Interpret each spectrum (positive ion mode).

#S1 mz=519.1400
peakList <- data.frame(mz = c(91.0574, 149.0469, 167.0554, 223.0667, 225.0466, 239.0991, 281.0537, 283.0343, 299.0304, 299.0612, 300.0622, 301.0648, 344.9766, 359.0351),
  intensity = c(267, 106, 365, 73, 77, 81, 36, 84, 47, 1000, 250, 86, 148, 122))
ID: Likely siloxane background ion. Retention time: 2.7 min.

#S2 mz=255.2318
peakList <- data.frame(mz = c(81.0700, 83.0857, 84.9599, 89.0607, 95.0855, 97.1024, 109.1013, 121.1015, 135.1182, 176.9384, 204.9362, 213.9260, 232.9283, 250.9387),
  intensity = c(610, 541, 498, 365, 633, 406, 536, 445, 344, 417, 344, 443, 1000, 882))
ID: Peaks explained: 109.1013 C8H13+, 95.0855 C7H11+, 83.0857 C6H11+, 81.0700 C6H9+. Composition C16H31O2+; not identified further. Retention time: 2.7 min.

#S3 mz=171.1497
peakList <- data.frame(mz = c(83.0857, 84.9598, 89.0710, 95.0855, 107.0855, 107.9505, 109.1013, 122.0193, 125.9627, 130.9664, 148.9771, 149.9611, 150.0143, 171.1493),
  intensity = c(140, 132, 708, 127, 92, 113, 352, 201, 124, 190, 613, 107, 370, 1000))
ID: Best ion formula, uncertain: C9H19N2O+. Retention time: 2.7 min.

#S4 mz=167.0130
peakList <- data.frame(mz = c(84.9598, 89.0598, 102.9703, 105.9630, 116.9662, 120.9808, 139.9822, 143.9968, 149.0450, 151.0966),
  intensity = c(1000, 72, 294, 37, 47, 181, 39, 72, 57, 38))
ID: Likely inorganic or metal-containing ion. Retention time: 2.7 min.

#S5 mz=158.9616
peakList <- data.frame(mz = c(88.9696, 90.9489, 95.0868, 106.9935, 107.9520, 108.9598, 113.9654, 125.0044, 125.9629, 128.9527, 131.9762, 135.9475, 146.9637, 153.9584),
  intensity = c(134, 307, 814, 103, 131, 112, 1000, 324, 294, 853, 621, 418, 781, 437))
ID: Likely inorganic or metal-containing ion. Retention time: 2.7 min.

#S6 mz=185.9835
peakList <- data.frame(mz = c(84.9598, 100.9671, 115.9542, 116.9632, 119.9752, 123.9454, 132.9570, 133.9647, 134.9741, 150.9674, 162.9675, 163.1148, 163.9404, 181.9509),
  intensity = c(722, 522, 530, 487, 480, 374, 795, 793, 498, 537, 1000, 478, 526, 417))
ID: Likely inorganic or metal-containing ion. Retention time: 2.7 min.

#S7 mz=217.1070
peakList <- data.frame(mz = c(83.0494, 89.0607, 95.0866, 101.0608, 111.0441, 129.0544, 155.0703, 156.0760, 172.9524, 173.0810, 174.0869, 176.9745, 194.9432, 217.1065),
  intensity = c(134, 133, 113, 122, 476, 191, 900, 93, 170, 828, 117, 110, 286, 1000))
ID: Fragments: 173.0810 C8H13O4+, 155.0703 C8H11O3+, 111.0441 C6H7O2+. Best ion formula, uncertain: C10H17O5+. Retention time: 2.7 min.

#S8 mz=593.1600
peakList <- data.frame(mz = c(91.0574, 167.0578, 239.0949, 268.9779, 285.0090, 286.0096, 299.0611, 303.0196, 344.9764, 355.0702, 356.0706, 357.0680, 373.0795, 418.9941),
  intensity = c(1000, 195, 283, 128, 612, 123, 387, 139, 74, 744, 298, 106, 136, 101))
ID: Likely siloxane background ion. Retention time: 2.7 min.

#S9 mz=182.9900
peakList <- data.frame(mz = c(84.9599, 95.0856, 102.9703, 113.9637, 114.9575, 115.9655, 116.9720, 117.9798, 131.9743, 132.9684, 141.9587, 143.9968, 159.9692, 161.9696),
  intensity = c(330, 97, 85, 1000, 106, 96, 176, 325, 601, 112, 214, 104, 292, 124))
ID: Likely inorganic or metal-containing ion. Retention time: 2.7 min.

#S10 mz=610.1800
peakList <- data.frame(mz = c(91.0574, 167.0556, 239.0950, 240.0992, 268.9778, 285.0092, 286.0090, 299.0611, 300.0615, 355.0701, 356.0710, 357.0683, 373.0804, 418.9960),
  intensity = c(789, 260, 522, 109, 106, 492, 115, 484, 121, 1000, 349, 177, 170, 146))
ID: Likely siloxane background ion. Retention time: 2.8 min.

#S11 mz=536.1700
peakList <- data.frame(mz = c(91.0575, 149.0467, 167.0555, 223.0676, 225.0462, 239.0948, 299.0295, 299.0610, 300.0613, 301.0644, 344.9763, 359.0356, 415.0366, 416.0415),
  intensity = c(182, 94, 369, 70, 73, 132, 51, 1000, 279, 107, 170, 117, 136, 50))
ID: Likely siloxane background ion. Retention time: 2.8 min.

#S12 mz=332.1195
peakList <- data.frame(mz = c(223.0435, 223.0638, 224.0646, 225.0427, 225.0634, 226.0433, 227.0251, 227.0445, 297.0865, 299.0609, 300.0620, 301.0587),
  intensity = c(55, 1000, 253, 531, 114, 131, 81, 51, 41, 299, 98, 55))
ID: Likely siloxane background ion. Retention time: 2.8 min.

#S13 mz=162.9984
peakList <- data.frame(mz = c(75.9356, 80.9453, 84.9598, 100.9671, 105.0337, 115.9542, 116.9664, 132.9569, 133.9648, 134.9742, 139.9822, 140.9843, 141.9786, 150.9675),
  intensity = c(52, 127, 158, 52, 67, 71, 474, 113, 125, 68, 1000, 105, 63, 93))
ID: Likely inorganic or metal-containing ion. Retention time: 2.8 min.

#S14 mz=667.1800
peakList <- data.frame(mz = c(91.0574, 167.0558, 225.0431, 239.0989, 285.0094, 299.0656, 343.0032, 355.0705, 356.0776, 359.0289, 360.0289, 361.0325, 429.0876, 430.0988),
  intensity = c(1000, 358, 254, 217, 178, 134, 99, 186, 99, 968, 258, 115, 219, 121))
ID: Likely siloxane background ion. Retention time: 2.8 min.

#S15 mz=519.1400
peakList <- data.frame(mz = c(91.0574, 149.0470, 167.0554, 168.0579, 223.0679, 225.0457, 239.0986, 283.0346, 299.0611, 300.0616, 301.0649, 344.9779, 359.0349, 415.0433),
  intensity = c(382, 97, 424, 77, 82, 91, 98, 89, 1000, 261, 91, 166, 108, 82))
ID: Likely siloxane background ion. Retention time: 2.8 min.

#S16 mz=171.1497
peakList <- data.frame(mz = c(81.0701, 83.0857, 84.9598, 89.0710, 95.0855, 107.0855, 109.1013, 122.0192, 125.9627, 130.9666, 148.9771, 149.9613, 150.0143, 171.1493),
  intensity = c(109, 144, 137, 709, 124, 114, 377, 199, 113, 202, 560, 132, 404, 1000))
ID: Main product ions: 109.1013 C8H13+, 89.0710 C3H9N2O+, 83.0857 C6H11+. Best ion formula, uncertain: C9H19N2O+. Retention time: 2.8 min.

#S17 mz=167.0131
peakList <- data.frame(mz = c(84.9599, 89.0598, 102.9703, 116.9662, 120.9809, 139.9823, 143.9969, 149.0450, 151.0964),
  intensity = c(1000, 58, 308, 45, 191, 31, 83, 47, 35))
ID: Likely inorganic or metal-containing ion. Retention time: 2.8 min.

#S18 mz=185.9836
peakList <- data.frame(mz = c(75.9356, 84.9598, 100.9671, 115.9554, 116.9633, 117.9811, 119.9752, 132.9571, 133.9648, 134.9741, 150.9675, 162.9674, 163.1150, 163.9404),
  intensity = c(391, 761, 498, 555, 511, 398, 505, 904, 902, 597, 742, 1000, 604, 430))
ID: Likely inorganic or metal-containing ion. Retention time: 2.8 min.

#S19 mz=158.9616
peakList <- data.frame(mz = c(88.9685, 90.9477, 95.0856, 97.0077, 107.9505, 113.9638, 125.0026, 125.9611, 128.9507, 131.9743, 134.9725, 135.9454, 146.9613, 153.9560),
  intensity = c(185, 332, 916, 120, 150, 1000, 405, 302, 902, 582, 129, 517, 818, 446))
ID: Likely inorganic or metal-containing ion. Retention time: 2.8 min.

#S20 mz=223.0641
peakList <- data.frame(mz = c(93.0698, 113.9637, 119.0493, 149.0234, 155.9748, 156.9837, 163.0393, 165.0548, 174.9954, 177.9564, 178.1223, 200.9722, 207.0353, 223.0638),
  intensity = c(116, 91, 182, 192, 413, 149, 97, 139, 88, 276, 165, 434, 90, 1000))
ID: No formula scored well. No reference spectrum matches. Retention time: 2.8 min.

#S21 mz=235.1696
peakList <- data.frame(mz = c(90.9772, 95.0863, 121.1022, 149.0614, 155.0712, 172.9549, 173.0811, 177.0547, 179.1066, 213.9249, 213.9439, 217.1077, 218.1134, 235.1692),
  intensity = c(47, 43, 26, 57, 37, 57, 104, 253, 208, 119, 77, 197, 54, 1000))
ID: Neutral losses: C4H8 to 179.1066. Best ion formula, uncertain: C15H23O2+. Retention time: 2.8 min.

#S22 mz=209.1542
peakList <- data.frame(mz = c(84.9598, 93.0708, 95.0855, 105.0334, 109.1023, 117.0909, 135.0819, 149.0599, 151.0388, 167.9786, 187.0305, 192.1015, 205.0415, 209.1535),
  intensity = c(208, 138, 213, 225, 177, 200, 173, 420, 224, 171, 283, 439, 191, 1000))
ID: By mass alone: 109.1023 C8H13+, 93.0708 C7H9+. No formula scored well. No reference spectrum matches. Retention time: 2.8 min.

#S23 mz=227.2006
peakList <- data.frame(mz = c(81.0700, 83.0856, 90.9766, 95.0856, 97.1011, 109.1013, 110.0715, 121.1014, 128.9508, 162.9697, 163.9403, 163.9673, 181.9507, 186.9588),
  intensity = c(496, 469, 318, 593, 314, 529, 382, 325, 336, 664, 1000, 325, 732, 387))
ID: Assigned ions: 121.1014 C9H13+, 109.1013 C8H13+, 97.1011 C7H13+, 95.0856 C7H11+, 83.0856 C6H11+, 81.0700 C6H9+. C14H27O2+; most likely C14H26O2 as [M+H]+. No structure assigned. Some main peaks are unassigned, so the spectrum may be mixed. Retention time: 2.8 min.

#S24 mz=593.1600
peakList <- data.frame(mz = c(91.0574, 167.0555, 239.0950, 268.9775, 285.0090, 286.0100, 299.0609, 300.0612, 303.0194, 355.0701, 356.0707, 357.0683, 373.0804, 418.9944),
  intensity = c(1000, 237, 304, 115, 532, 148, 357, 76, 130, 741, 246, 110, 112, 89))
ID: Likely siloxane background ion. Retention time: 2.8 min.

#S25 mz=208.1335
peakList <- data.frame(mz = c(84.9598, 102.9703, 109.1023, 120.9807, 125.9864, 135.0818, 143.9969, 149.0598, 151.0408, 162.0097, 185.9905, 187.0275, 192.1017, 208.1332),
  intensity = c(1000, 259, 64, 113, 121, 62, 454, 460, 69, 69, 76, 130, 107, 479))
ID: Neutral losses: C3H9N to 149.0598. Best ion formula, uncertain: C12H18NO2+. Some main peaks are unassigned, so the spectrum may be mixed. Retention time: 2.8 min.

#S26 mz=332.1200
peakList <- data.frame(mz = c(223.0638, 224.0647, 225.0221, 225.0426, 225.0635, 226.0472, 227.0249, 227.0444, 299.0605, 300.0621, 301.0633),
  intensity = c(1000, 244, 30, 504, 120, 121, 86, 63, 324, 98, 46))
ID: Likely siloxane background ion. Retention time: 2.9 min.

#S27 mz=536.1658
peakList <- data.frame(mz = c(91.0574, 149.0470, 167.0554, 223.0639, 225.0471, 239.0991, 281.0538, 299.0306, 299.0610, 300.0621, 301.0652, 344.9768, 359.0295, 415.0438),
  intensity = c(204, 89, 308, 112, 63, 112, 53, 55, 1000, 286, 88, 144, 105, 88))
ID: Likely siloxane background ion. Retention time: 2.9 min.

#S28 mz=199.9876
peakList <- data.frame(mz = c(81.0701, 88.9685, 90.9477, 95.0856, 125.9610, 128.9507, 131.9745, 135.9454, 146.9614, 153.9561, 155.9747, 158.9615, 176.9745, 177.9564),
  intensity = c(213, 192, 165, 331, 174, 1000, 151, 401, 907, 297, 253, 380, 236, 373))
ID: Likely inorganic or metal-containing ion. Retention time: 2.9 min.

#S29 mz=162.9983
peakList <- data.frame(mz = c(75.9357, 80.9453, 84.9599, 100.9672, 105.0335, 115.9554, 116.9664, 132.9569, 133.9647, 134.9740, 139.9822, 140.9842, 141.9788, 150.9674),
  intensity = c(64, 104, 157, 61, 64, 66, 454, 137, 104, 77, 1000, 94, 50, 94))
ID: Likely inorganic or metal-containing ion. Retention time: 2.9 min.

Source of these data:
Acquired on: Q Exactive
Run type: blank
Project: hair follicles propimycin detection
Repository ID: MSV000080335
